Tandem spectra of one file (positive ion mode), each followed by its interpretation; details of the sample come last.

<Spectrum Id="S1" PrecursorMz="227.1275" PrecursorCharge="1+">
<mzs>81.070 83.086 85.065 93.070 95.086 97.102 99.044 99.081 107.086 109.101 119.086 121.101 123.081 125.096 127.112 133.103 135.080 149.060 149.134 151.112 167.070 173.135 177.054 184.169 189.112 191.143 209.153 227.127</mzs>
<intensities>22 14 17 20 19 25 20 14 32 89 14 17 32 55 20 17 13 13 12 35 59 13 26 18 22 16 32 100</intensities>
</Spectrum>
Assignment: Ion C12H19O4+, likely [M+H]+ of C12H18O4; structure open. A better scan would help confirm this. tR 3.7 min.
Peak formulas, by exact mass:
- 81.070: C6H9+
- 83.086: C6H11+
- 85.065: C5H9O+
- 93.070: C7H9+
- 95.086: C7H11+
- 97.102: C7H13+
- 99.044: C5H7O2+
- 99.081: C6H11O+
- 107.086: C8H11+
- 109.101: C8H13+
- 119.086: C9H11+
- 121.101: C9H13+
- 125.096: C8H13O+
- 127.112: C8H15O+
- 135.080: C9H11O+ (loss of C3H8O3)
- 149.060: C9H9O2+ (loss of C3H10O2)
- 151.112: C10H15O+ (loss of C2H4O3)
- 167.070: C9H11O3+ (loss of C3H8O)
- 189.112: C9H17O4+ (loss of C3H2)
- 227.127: C12H19O4+ precursor

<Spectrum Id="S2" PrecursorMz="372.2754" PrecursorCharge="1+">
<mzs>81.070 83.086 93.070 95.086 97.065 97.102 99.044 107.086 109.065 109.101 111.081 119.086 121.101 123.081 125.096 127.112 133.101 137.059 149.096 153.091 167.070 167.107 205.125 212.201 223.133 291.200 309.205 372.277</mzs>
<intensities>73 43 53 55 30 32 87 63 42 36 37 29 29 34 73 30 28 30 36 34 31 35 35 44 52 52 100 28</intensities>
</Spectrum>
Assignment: Ion formula probably C20H38NO5+. A better scan would help confirm this. tR 3.7 min.
Peak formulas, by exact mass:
- 81.070: C6H9+
- 83.086: C6H11+
- 93.070: C7H9+
- 95.086: C7H11+
- 97.065: C6H9O+
- 97.102: C7H13+
- 99.044: C5H7O2+
- 107.086: C8H11+
- 109.065: C7H9O+
- 109.101: C8H13+
- 111.081: C7H11O+
- 119.086: C9H11+
- 121.101: C9H13+
- 125.096: C8H13O+
- 127.112: C8H15O+
- 133.101: C10H13+
- 137.059: C8H9O2+
- 149.096: C10H13O+
- 153.091: C9H13O2+
- 167.070: C9H11O3+
- 167.107: C10H15O2+
- 212.201: C13H26NO+
- 309.205: C18H29O4+ (loss of C2H9NO)
- 372.277: C20H38NO5+ precursor

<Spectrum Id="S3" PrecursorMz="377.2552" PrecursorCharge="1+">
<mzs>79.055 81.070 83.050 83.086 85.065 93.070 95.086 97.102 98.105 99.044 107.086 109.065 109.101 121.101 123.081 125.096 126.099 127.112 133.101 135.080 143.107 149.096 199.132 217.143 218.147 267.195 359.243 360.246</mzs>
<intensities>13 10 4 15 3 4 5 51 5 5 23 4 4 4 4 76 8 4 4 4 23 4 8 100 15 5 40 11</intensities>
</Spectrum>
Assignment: Tentative formulas, best first: C19H37O7+ (85% of fragment height); C20H33N4O3+ (85% of fragment height). The first would be C19H36O7 as [M+H]+. Assuming C19H37O7+: main product ions: 359.243 C19H35O6+, 267.195 C16H27O3+, 217.143 C11H21O4+, 199.132 C11H19O3+, 143.107 C8H15O2+, 125.096 C8H13O+, 109.065 C7H9O+, 107.086 C8H11+, 99.044 C5H7O2+, 97.102 C7H13+, 95.086 C7H11+, 83.086 C6H11+, 81.070 C6H9+, 79.055 C6H7+. tR 3.6 min.

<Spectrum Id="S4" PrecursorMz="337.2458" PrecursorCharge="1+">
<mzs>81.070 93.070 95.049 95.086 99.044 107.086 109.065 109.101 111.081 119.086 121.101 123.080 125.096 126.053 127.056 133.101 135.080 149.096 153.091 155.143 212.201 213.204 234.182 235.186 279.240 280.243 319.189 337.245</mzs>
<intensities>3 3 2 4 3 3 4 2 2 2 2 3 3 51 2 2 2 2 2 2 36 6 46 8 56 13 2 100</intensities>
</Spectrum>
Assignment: Fragments with one fitting formula: 109.065 C7H9O+, 107.086 C8H11+, 99.044 C5H7O2+, 95.086 C7H11+, 81.070 C6H9+. tR 3.7 min.

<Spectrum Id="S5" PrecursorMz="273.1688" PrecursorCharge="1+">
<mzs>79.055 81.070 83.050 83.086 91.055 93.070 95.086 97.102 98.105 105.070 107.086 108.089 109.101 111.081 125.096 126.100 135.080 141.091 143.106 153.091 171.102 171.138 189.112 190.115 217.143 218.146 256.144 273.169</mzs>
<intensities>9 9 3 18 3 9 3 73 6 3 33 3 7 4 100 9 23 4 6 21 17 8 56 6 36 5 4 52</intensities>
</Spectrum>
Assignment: Ion C14H25O5+, likely [M+H]+ of C14H24O5; structure open. tR 3.7 min.
Peak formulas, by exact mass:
- 79.055: C6H7+
- 81.070: C6H9+
- 83.086: C6H11+
- 93.070: C7H9+
- 97.102: C7H13+
- 107.086: C8H11+
- 109.101: C8H13+
- 111.081: C7H11O+
- 125.096: C8H13O+
- 135.080: C9H11O+
- 143.106: C8H15O2+
- 153.091: C9H13O2+
- 171.102: C9H15O3+
- 171.138: C10H19O2+
- 189.112: C9H17O4+ (loss of C5H8O)
- 217.143: C11H21O4+ (loss of C3H4O)
- 273.169: C14H25O5+ precursor

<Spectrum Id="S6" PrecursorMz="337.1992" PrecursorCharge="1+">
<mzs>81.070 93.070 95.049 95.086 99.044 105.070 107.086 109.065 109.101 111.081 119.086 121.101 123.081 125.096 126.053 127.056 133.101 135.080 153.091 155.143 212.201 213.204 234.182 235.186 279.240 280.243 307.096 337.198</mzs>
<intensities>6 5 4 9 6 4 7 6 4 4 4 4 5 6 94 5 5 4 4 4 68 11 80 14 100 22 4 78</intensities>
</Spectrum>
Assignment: Ion formula probably C19H29O5+. A better scan would help confirm this. tR 3.7 min.

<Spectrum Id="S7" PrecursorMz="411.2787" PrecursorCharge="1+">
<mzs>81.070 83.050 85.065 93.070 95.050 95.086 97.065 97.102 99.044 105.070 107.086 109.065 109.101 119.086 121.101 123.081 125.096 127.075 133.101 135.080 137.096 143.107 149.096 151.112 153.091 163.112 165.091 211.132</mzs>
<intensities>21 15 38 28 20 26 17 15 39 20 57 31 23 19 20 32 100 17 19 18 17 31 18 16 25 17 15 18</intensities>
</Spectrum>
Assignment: Fragments with one fitting formula: 133.101 C10H13+, 121.101 C9H13+, 119.086 C9H11+, 109.101 C8H13+, 109.065 C7H9O+, 107.086 C8H11+, 105.070 C8H9+, 99.044 C5H7O2+, 97.102 C7H13+, 97.065 C6H9O+, 95.086 C7H11+, 95.050 C6H7O+, 93.070 C7H9+, 85.065 C5H9O+, 83.050 C5H7O+, 81.070 C6H9+. tR 3.6 min.

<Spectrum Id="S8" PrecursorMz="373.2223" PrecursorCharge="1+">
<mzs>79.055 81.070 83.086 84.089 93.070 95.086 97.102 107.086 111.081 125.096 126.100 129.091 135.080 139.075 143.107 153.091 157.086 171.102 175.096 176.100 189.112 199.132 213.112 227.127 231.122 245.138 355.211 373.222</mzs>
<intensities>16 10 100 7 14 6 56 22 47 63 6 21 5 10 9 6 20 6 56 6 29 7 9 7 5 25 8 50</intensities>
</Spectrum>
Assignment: Ion formula probably C19H33O7+. A better scan would help confirm this. tR 3.6 min.
Peak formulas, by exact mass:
- 79.055: C6H7+
- 81.070: C6H9+
- 83.086: C6H11+
- 93.070: C7H9+
- 95.086: C7H11+
- 97.102: C7H13+
- 107.086: C8H11+
- 111.081: C7H11O+
- 125.096: C8H13O+
- 129.091: C7H13O2+
- 135.080: C9H11O+
- 139.075: C8H11O2+
- 143.107: C8H15O2+
- 153.091: C9H13O2+
- 157.086: C8H13O3+
- 171.102: C9H15O3+
- 175.096: C8H15O4+
- 189.112: C9H17O4+
- 199.132: C11H19O3+
- 213.112: C11H17O4+
- 227.127: C12H19O4+
- 231.122: C11H19O5+
- 245.138: C12H21O5+
- 355.211: C19H31O6+ (loss of H2O)
- 373.222: C19H33O7+ precursor

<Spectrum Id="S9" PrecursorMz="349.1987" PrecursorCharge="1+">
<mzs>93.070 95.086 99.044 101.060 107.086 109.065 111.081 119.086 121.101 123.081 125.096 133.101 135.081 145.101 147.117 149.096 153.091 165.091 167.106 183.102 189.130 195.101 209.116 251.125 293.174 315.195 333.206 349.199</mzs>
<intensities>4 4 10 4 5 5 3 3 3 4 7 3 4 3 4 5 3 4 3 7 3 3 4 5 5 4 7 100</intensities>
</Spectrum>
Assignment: Fragments with one fitting formula: 147.117 C11H15+, 145.101 C11H13+, 135.081 C9H11O+, 133.101 C10H13+, 125.096 C8H13O+, 121.101 C9H13+, 119.086 C9H11+, 111.081 C7H11O+, 109.065 C7H9O+, 107.086 C8H11+, 101.060 C5H9O2+, 99.044 C5H7O2+, 95.086 C7H11+, 93.070 C7H9+. Tentative formulas, best first: C20H29O5+ (91% of fragment height). tR 3.7 min.

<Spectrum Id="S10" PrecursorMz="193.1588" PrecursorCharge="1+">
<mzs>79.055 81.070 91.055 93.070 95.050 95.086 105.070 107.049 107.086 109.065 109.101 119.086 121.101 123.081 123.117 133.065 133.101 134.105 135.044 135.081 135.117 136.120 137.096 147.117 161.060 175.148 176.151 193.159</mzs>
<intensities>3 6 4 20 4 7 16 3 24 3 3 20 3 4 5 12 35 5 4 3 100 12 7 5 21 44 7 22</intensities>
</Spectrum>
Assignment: Ion C13H21O+, likely [M+H]+ of C13H20O; structure open. tR 3.6 min.
Candidates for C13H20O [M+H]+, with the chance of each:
- Ionone, CC(=O)C=CC1C(C)=CCCC1(C)C 0.10
- 1-(3-methyl-6-prop-1-en-2-ylcyclohex-2-en-1-yl)propan-2-one, C=C(C)C1CCC(C)=CC1CC(C)=O 0.05
- pseudoionone, CC(=O)C=CC=C(C)CCC=C(C)C 0.04
- none of these 0.81
Peak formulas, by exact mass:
- 81.070: C6H9+
- 93.070: C7H9+
- 95.086: C7H11+ (loss of C6H10O)
- 105.070: C8H9+ (loss of C5H12O)
- 107.086: C8H11+ (loss of C5H10O)
- 119.086: C9H11+ (loss of C4H10O)
- 123.117: C9H15+ (loss of C4H6O)
- 133.101: C10H13+ (loss of C3H8O)
- 135.117: C10H15+ (loss of C3H6O)
- 137.096: C9H13O+ (loss of C4H8)
- 147.117: C11H15+ (loss of C2H6O)
- 175.148: C13H19+ (loss of H2O)
- 193.159: C13H21O+ precursor

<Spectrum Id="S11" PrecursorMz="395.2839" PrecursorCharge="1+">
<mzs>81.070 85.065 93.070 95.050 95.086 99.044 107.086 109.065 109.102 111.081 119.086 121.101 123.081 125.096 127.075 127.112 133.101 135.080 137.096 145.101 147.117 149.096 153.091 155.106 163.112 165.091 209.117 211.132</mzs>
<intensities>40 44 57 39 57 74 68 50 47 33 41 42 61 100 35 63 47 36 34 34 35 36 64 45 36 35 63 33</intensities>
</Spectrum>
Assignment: Fragments with one fitting formula: 147.117 C11H15+, 145.101 C11H13+, 133.101 C10H13+, 125.096 C8H13O+, 121.101 C9H13+, 119.086 C9H11+, 111.081 C7H11O+, 109.102 C8H13+, 109.065 C7H9O+, 107.086 C8H11+, 99.044 C5H7O2+, 95.086 C7H11+, 95.050 C6H7O+, 93.070 C7H9+, 85.065 C5H9O+, 81.070 C6H9+. tR 3.7 min.

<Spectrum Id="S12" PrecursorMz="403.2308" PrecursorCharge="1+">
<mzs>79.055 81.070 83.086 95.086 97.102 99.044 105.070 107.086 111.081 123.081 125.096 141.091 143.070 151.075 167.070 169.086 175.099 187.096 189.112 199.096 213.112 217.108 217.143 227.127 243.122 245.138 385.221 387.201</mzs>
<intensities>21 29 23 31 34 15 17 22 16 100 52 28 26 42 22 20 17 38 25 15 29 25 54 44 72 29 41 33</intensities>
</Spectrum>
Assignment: Ion formula probably C20H35O8+. A better scan would help confirm this. tR 3.6 min.
Peak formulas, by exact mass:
- 79.055: C6H7+
- 81.070: C6H9+
- 83.086: C6H11+
- 95.086: C7H11+
- 97.102: C7H13+
- 99.044: C5H7O2+
- 105.070: C8H9+
- 107.086: C8H11+
- 111.081: C7H11O+
- 125.096: C8H13O+
- 141.091: C8H13O2+
- 143.070: C7H11O3+
- 151.075: C9H11O2+
- 167.070: C9H11O3+
- 169.086: C9H13O3+
- 187.096: C9H15O4+
- 189.112: C9H17O4+
- 199.096: C10H15O4+
- 213.112: C11H17O4+
- 217.108: C10H17O5+
- 217.143: C11H21O4+
- 227.127: C12H19O4+
- 243.122: C12H19O5+
- 245.138: C12H21O5+
- 385.221: C20H33O7+ (loss of H2O)
- 387.201: C19H31O8+ (loss of CH4)

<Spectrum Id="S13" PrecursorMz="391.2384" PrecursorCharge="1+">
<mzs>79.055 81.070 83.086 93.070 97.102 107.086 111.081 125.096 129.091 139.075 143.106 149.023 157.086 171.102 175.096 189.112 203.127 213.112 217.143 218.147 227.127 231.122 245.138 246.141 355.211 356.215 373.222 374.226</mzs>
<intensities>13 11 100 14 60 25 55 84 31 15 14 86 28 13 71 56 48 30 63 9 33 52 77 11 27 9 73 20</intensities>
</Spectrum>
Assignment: Fragments with one fitting formula: 111.081 C7H11O+, 107.086 C8H11+, 97.102 C7H13+, 93.070 C7H9+, 83.086 C6H11+, 81.070 C6H9+, 79.055 C6H7+. tR 3.6 min.

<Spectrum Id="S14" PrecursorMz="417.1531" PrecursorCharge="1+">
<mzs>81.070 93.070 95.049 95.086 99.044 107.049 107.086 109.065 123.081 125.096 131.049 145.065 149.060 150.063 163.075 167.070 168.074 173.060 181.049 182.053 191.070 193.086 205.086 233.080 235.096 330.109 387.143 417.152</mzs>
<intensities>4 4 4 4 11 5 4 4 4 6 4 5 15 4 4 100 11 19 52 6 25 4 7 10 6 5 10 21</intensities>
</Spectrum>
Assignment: [M+H-H2O]+ of C22H26O9; best candidate, uncertain: Ciwujiatone, COc1cc(C(=O)C2COC(c3cc(OC)c(O)c(OC)c3)C2CO)cc(OC)c1O. Class: Furanoid lignans. tR 3.7 min.
Candidates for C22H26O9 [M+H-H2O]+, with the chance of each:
- Ciwujiatone, COc1cc(C(=O)C2COC(c3cc(OC)c(O)c(OC)c3)C2CO)cc(OC)c1O 0.56
- COc1cc(C2OCC3C2COC3(O)c2cc(OC)c(O)c(OC)c2)cc(OC)c1O (in silico) 0.03
- none of these 0.41
Peak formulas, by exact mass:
- 95.086: C7H11+
- 99.044: C5H7O2+
- 107.049: C7H7O+
- 107.086: C8H11+
- 125.096: C8H13O+
- 131.049: C9H7O+
- 145.065: C10H9O+
- 149.060: C9H9O2+
- 163.075: C10H11O2+
- 167.070: C9H11O3+
- 173.060: C11H9O2+
- 181.049: C9H9O4+
- 191.070: C11H11O3+
- 205.086: C12H13O3+
- 233.080: C13H13O4+
- 235.096: C13H15O4+
- 387.143: C21H23O7+ (loss of CH2O)
- 417.152: C22H25O8+ precursor

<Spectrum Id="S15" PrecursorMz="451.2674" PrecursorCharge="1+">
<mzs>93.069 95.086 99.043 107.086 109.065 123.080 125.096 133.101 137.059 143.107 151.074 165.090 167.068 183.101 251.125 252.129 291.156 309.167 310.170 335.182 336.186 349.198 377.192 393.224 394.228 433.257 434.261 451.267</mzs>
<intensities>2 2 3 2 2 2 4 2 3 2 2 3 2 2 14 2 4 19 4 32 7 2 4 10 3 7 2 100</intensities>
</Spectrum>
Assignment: Losses from the precursor: H2O to 433.257. Fragments with one fitting formula: 133.101 C10H13+, 109.065 C7H9O+, 107.086 C8H11+, 95.086 C7H11+. tR 3.7 min.

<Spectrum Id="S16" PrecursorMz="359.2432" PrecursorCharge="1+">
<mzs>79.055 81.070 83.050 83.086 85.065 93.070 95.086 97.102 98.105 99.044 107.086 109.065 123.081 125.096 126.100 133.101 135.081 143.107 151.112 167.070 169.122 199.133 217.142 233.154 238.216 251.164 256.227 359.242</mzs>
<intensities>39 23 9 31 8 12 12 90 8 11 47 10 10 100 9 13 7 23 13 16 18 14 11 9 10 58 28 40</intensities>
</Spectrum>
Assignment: Tentative formulas, best first: C19H35O6+ (84% of fragment height). The first would be C19H34O6 as [M+H]+. Assuming C19H35O6+: peaks explained: 217.142 C11H21O4+, 199.133 C11H19O3+, 169.122 C10H17O2+, 167.070 C9H11O3+, 151.112 C10H15O+, 143.107 C8H15O2+, 135.081 C9H11O+, 133.101 C10H13+, 125.096 C8H13O+, 109.065 C7H9O+, 107.086 C8H11+, 99.044 C5H7O2+, 97.102 C7H13+, 95.086 C7H11+, 93.070 C7H9+, 85.065 C5H9O+, 83.086 C6H11+, 83.050 C5H7O+, 81.070 C6H9+, 79.055 C6H7+. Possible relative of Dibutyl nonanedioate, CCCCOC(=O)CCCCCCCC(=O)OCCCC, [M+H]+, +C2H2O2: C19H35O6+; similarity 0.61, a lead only. tR 3.6 min.

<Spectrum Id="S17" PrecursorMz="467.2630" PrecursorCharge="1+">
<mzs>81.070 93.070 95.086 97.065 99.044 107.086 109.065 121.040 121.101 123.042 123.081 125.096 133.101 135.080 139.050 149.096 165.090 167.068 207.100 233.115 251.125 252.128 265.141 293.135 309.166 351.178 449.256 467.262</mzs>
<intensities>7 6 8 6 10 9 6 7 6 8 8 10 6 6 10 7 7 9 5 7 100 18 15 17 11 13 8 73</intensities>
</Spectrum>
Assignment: Ion formula probably C25H39O8+. A better scan would help confirm this. Some main peaks are unassigned, so the spectrum may be mixed. tR 3.6 min.

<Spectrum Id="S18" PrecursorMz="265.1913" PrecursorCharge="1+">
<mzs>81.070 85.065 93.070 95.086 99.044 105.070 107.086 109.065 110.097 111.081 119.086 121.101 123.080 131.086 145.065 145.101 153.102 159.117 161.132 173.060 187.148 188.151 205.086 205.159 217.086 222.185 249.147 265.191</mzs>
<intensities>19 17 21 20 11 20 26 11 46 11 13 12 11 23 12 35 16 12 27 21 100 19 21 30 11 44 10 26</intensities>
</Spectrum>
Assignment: Losses from the precursor: HNCO to 222.185. Fragments with one fitting formula: 161.132 C12H17+, 159.117 C12H15+, 145.101 C11H13+, 131.086 C10H11+, 121.101 C9H13+, 119.086 C9H11+, 111.081 C7H11O+, 110.097 C7H12N+, 109.065 C7H9O+, 107.086 C8H11+, 105.070 C8H9+, 99.044 C5H7O2+, 95.086 C7H11+, 93.070 C7H9+, 85.065 C5H9O+, 81.070 C6H9+. Tentative formulas, best first: C15H25N2O2+ (91% of fragment height). tR 3.6 min.

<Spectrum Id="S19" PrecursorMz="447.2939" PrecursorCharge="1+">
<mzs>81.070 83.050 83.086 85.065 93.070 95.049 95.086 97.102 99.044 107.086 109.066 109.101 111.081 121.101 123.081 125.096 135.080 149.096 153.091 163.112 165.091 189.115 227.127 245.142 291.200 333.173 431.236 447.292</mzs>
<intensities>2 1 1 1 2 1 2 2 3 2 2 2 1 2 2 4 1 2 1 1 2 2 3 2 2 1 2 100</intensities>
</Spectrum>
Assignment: Fragments with one fitting formula: 121.101 C9H13+, 111.081 C7H11O+, 109.101 C8H13+, 107.086 C8H11+, 99.044 C5H7O2+, 97.102 C7H13+, 95.086 C7H11+, 95.049 C6H7O+, 93.070 C7H9+, 85.065 C5H9O+, 83.086 C6H11+, 83.050 C5H7O+, 81.070 C6H9+. tR 3.6 min.

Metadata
Listed for the study as a whole: Homo sapiens, environmental samples
Mass spectrometer: Orbitrap (Q-Exactive)
Study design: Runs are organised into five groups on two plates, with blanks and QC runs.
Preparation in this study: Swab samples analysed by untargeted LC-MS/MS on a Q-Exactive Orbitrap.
Material: swab
